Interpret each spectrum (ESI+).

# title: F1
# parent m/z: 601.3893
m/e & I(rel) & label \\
312.1893 & 100.0 &  \\
195.1229 & 35.3 &  \\
239.1366 & 32.1 & C10H20N2NaO3+ \\
124.0368 & 24.1 & C4H7NNaO2+ \\
227.1129 & 24.1 &  \\
313.1927 & 14.4 &  \\
282.1914 & 9.9 &  \\
138.0524 & 5.5 & C5H9NNaO2+ \\
166.0838 & 4.3 & C7H13NNaO2+ \\
-> Best ion formula, uncertain: C26H54N6NaO8+. Retention time: 7.0 min.

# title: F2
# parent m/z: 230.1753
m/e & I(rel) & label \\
86.0598 & 100.0 & C4H8NO+ \\
104.0706 & 23.1 & C4H10NO2+ \\
87.0437 & 16.2 & C4H7O2+ \\
127.1121 & 10.1 & C8H15O+ \\
230.1743 & 9.1 & C12H24NO3+ precursor \\
123.0915 & 6.1 &  \\
87.0637 & 4.8 &  \\
165.1363 & 4.1 &  \\
-> Tentatively Gly-C10:0, CCCCCCCCCC(=O)NCC(=O)O or a related isomer (C12H23NO3, [M+H]+). Likely class: Carboxylic acids and derivatives. Retention time: 7.3 min.
Ranked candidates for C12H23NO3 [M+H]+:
- GABA-C8:0, CCCCCCCC(=O)NCCCC(=O)O, p=0.23
- Gly-C10:0, CCCCCCCCCC(=O)NCC(=O)O, p=0.04
- other, p=0.73

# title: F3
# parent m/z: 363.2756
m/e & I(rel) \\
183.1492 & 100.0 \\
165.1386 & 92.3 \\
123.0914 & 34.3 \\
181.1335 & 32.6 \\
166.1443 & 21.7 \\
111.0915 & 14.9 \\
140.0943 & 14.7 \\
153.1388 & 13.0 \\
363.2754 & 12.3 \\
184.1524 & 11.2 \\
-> Fragments with one fitting formula: 165.1386 C10H17N2+, 153.1388 C9H17N2+, 123.0914 C7H11N2+, 111.0915 C6H11N2+. Ranked ion formulas (unconfirmed): C20H35N4O2+ (score 0.13, explains 87%). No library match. Retention time: 7.4 min.

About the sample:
Organism or sample type: Burkholderia cenocepacia
MS platform: impact II
Run details: medium: M9 minimal medium; strain: K56-2; method: positive mode, impact II; genotype: wild type; extract: ethyl acetate
Dataset: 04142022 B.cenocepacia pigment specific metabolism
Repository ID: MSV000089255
